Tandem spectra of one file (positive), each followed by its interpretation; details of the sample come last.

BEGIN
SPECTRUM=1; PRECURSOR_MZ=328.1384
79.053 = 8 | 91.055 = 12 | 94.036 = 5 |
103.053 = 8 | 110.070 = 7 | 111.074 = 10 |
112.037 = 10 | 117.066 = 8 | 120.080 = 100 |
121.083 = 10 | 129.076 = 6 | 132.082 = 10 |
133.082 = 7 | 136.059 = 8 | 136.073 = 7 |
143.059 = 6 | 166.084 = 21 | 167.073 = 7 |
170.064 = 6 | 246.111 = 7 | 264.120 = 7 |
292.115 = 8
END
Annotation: Likely formula C15H21NO7 ([M+H]+, ion C15H22NO7+). Class: Carboxylic acids and derivatives. This scan alone may not settle the call. Estimated probability 0.86. Retention 0.7 min.
Fragment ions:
- 79.053 = C6H7+
- 91.055 = C7H7+
- 103.053 = C8H7+
- 120.080 = C8H10N+
- 170.064 = C4H12NO6+ (C11H10O lost)
- 246.111 = C14H16NO3+ (CH6O4 lost)
- 264.120 = C14H18NO4+ (CH2O2 + H2O lost)
- 292.115 = C15H18NO5+ (2 H2O lost)

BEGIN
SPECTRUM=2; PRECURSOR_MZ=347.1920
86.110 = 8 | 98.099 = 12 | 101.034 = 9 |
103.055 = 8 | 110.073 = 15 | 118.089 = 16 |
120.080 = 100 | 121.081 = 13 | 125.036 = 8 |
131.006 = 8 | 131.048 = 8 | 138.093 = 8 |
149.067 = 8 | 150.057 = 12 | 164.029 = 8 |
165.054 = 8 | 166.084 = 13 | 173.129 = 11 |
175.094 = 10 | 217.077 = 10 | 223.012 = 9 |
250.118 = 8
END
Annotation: Best ion formula, uncertain: C14H27N4O6+. The call may need more than this one scan. Estimated probability 0.53. Retention 0.9 min.
Fragment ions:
- 101.034 = C3H5N2O2+
- 103.055 = C8H7+
- 120.080 = C8H10N+
- 131.048 = C9H7O+
- 164.029 = C3H6N3O5+ (C11H21NO lost)
- 165.054 = C9H9O3+ (C5H18N4O3 lost)
- 173.129 = C8H17N2O2+ (C6H10N2O4 lost)
- 250.118 = C12H16N3O3+ (C2H11NO3 lost)
Chance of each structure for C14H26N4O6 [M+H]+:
- Leu-Gln-Ser, CC(C)CC(N)C(=O)NC(CCC(N)=O)C(=O)NC(CO)C(=O)O 0.16
- Ile-Gln-Ser, CCC(C)C(N)C(=O)NC(CCC(N)=O)C(=O)NC(CO)C(=O)O 0.04
- none of these 0.80

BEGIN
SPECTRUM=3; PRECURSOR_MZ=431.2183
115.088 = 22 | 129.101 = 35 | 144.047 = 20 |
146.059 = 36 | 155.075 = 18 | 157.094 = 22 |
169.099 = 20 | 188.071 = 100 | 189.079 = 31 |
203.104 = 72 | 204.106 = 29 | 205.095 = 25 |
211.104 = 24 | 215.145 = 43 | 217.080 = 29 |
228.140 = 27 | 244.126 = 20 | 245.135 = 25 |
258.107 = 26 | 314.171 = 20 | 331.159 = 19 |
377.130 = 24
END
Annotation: Losses from the precursor: C8H13NO5 to 228.140. By mass alone: 115.088 C5H11N2O+. Ranked ion formulas (unconfirmed): C19H32N6NaO2S+ (score 0.12, explains 96%). Retention 1.2 min.

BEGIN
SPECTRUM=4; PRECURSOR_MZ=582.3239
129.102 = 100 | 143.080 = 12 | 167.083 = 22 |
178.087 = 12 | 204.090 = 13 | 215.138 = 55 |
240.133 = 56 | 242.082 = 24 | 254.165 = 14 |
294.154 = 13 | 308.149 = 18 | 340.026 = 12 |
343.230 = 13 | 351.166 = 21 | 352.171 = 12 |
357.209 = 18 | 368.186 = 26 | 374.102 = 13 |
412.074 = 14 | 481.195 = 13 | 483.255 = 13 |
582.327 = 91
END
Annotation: Likely formula C26H43N7O8 ([M+H]+, ion C26H44N7O8+). Class: Polypeptides. This scan alone may not settle the call. Estimated probability 0.91. Retention 2.5 min.
Fragment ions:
- 129.102 = C6H13N2O+
- 178.087 = C10H12NO2+
- 215.138 = C10H19N2O3+
- 240.133 = C11H18N3O3+
- 254.165 = C16H20N3+
- 351.166 = C16H23N4O5+
- 368.186 = C11H26N7O7+
- 374.102 = C11H16N7O8+
- 483.255 = C21H35N6O7+ (C5H9NO lost)
- 582.327 = C26H44N7O8+ (precursor)

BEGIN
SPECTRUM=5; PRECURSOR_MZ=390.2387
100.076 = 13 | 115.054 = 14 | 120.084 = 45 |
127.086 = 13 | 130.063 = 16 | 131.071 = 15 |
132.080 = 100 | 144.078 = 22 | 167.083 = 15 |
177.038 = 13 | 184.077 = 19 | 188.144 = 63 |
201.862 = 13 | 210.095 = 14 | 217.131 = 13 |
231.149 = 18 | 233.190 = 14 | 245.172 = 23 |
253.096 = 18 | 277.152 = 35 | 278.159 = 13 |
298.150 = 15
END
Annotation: By mass alone: 132.080 C9H10N+, 115.054 C9H7+. Retention 4.4 min.

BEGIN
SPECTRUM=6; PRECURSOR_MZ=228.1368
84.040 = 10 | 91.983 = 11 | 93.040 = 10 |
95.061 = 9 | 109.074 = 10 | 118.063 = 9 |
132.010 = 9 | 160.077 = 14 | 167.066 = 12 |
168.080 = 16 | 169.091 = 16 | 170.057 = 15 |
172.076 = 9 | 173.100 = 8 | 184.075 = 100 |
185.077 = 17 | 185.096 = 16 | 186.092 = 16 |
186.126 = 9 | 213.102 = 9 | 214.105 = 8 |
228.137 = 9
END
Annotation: Ranked ion formulas (unconfirmed): C15H18NO+ (score 0.30, explains 37%). Retention 4.9 min.

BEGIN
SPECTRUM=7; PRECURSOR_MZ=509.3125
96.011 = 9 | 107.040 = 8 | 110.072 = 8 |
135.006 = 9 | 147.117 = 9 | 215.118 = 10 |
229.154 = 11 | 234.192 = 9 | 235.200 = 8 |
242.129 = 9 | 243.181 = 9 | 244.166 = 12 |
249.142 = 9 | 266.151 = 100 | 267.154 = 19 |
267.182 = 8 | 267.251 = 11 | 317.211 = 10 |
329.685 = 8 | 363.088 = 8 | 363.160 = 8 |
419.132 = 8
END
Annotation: Best ion formula, uncertain: C32H42N2NaO2+. This scan alone may not settle the call. Estimated probability 0.89. Retention 5.4 min.
Fragment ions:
- 147.117 = C11H15+
- 215.118 = C13H15N2O+
- 229.154 = C14H22NaO+
- 243.181 = C14H24N2Na+
- 244.166 = C14H23NNaO+

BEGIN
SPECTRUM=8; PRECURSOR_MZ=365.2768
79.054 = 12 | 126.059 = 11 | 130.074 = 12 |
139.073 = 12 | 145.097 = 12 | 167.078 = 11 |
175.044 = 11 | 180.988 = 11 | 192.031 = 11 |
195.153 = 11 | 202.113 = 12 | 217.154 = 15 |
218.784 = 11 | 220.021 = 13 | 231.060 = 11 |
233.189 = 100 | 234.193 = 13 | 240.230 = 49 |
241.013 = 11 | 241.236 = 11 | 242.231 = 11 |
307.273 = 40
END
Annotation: [M+Na]+ of C19H38N2O3; a weak lead is Lauramidopropyl betaine, CCCCCCCCCCCC(=O)NCCC[N+](C)(C)CC(=O)[O-] or something close to it. This scan alone may not settle the call. Estimated probability 0.58. Retention 5.4 min.
Fragment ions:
- 79.054 = C6H7+
- 139.073 = C6H12NaO2+
- 145.097 = C6H13N2O2+
- 167.078 = C6H12N2NaO2+ (C13H26O lost)
- 233.189 = C16H25O+ (C3H13N2NaO2 lost)
- 240.230 = C15H30NO+ (C4H8NNaO2 lost)
Chance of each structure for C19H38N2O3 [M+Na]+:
- Lauramidopropyl betaine, CCCCCCCCCCCC(=O)NCCC[N+](C)(C)CC(=O)[O-] 0.58
- N-[3-(4-oxidomorpholin-4-ium-4-yl)propyl]dodecanamide, CCCCCCCCCCCC(=O)NCCC[N+]1([O-])CCOCC1 0.03
- none of these 0.39

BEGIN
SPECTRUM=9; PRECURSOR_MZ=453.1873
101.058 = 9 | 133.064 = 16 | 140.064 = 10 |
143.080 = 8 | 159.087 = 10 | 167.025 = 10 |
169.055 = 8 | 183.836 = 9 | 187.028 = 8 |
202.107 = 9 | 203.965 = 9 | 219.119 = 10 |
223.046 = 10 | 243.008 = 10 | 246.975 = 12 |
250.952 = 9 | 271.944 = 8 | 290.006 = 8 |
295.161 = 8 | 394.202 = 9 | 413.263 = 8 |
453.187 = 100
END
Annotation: Best ion formula, uncertain: C24H30NaO7+. This ion alone may not settle the call. Retention 5.8 min.

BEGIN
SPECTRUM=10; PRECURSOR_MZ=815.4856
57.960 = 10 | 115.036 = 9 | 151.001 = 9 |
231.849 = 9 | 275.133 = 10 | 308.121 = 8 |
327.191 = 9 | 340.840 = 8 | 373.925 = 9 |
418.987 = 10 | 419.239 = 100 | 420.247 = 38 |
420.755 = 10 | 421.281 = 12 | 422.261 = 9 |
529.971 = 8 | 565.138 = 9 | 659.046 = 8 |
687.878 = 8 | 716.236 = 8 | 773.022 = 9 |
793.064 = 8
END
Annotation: Best ion formula, uncertain: C44H72NaO12+. This scan alone may not settle the call. Estimated probability 0.71. Retention 5.8 min.
Fragment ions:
- 115.036 = C3H8NaO3+
- 151.001 = C5H4NaO4+
- 327.191 = C19H28NaO3+
- 421.281 = C21H41O8+

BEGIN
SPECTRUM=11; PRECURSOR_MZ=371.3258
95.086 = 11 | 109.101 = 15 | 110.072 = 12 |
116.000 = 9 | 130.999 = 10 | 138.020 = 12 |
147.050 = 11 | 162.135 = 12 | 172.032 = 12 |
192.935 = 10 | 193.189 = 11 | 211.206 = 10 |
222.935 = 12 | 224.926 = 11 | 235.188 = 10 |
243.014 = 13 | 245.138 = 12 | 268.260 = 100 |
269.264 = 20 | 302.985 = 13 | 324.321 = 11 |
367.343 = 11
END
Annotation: The ion is C21H43N2O3+. Retention 6.0 min.

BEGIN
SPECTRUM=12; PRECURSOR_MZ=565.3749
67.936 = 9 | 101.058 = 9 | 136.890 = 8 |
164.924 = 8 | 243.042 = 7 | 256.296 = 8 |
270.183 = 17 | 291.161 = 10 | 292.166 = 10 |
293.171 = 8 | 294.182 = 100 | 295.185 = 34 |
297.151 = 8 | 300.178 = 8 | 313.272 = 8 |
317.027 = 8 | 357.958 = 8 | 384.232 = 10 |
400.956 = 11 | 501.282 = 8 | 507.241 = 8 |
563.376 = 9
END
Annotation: Best ion formula, uncertain: C36H50N2NaO2+. This ion alone may not settle the call. Estimated probability 0.81. Retention 6.3 min.
Fragment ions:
- 101.058 = C5H9O2+
- 292.166 = C18H23NNaO+
- 384.232 = C27H30NO+ (C9H20NNaO lost)

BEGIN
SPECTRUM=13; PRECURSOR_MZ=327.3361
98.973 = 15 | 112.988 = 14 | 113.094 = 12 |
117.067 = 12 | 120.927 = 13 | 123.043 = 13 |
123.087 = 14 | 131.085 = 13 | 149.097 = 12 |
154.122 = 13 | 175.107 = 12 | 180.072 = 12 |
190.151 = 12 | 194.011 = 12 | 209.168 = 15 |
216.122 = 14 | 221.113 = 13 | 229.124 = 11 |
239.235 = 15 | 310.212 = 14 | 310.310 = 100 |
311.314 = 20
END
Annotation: Likely formula C20H42N2O ([M+H]+, ion C20H43N2O+). Much of the strong signal is not assigned to this ion. Retention 6.7 min.

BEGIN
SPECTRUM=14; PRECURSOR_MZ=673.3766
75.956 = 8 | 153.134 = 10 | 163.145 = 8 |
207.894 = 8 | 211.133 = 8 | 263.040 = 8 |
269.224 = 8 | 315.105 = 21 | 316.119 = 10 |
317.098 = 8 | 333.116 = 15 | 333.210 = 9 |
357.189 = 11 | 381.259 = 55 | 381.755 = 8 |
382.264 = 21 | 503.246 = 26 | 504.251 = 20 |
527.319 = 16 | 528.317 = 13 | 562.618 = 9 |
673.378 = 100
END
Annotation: Likely formula C32H58O13 ([M+Na]+, ion C32H58NaO13+). Estimated probability 0.73. Retention 6.9 min.
Fragment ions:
- 211.133 = C12H19O3+
- 263.040 = C9H11O9+
- 673.378 = C32H58NaO13+ (precursor)
Chance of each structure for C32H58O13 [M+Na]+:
- Rha-Rha-C10-C10, CCCCCCCC(CC(=O)O)OC(=O)CC(CCCCCCC)OC1OC(C)C(O)C(O)C1OC1OC(C)C(O)C(O)C1O 0.38
- CCCCCCCC(CC(=O)O)OC(=O)CC(CCCCCCC)OC1OC(C)C(O)C(OC2OC(C)C(O)C(O)C2O)C1O 0.10
- CCCCCC(C)C(CC(=O)O)OC(=O)CC(OC1OC(C)C(O)C(O)C1OC1OC(C)C(O)C(O)C1O)C(C)CCCCC 0.08
- none of these 0.44

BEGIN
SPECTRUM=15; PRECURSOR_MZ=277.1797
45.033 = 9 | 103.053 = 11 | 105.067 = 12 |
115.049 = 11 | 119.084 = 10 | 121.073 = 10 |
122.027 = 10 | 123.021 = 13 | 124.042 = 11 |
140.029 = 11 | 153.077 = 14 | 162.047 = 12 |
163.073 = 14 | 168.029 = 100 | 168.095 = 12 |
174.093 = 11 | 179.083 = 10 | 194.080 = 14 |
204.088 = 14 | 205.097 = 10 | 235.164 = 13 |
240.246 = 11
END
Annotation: Best ion formula, uncertain: C17H25O3+. Much of the strong signal is not assigned to this ion. Retention 7.2 min.

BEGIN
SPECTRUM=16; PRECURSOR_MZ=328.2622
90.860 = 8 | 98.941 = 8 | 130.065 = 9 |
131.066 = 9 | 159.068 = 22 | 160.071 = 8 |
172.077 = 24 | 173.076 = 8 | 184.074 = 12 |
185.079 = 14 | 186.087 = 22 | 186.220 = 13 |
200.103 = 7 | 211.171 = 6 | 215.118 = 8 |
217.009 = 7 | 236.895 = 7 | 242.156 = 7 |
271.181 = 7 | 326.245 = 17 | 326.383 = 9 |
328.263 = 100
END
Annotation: By mass alone: 130.065 C9H8N+. Possible markers: 130.065 (indole methylene). Retention 7.8 min.

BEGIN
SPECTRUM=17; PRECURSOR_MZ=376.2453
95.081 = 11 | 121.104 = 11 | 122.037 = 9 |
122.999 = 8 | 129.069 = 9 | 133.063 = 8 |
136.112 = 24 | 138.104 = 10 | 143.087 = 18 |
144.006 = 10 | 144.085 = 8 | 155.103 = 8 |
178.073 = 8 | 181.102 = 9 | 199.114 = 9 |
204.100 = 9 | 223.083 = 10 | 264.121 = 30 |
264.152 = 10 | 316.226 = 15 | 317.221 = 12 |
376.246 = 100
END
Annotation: By mass alone: 136.112 C9H14N+. Retention 7.9 min.

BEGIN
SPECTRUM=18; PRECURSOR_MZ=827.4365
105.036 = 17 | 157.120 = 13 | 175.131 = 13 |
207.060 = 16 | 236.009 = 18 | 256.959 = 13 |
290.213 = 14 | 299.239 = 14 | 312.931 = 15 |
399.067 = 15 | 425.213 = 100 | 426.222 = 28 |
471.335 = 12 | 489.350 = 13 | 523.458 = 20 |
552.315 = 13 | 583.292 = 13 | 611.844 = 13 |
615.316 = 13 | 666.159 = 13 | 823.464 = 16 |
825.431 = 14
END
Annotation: Best ion formula, uncertain: C40H68NaO16+. This scan alone may not settle the call. Estimated probability 0.78. Retention 8.0 min.
Fragment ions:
- 489.350 = C28H50NaO5+

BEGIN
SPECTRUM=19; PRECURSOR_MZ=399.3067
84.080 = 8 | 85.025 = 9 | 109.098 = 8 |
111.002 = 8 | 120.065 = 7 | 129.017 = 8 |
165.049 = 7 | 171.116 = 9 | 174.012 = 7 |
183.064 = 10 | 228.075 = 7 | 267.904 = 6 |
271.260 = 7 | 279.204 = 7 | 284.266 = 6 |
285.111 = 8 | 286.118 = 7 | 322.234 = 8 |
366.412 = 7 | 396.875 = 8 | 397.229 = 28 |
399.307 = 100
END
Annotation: By mass alone: 120.065 C4H10NO3+, 84.080 C5H10N+. Possible markers: 84.080 (lysine or pipecolate immonium). Retention 8.0 min.

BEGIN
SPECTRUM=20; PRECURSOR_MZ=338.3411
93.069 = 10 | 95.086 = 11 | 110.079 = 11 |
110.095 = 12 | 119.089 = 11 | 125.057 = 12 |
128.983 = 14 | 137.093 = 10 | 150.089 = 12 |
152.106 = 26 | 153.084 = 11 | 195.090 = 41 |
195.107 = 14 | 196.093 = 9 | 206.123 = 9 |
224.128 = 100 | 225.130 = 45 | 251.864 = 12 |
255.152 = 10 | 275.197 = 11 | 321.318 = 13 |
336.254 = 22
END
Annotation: By mass alone: 95.086 C7H11+, 93.069 C7H9+. Retention 8.3 min.

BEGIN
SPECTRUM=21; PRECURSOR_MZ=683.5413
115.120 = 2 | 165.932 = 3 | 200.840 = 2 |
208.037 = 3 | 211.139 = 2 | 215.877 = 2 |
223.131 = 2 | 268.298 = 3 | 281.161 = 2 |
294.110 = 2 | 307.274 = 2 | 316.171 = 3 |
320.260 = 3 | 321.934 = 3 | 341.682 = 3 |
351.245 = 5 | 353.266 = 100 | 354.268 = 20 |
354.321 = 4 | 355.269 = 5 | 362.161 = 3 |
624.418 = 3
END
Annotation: The ion is C38H76NaO8+. This scan alone may not settle the call. Estimated probability 0.96. Retention 8.4 min.

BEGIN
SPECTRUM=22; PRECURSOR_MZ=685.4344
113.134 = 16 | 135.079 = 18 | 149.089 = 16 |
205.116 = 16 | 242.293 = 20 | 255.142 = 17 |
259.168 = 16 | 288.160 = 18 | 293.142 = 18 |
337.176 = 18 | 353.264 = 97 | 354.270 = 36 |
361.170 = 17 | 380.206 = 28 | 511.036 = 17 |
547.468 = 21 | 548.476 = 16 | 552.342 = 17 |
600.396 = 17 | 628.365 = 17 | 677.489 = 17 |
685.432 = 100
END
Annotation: Best ion formula, uncertain: C42H63NaO4P+. This ion alone may not settle the call. Retention 8.5 min.

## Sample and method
Study organism: Homo sapiens
Acquired on: maXis
Preparation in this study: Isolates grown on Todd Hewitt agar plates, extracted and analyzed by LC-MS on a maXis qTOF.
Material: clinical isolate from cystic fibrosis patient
Medium: Todd Hewitt agar
Title: CF Strains Todd Hewitt Agar
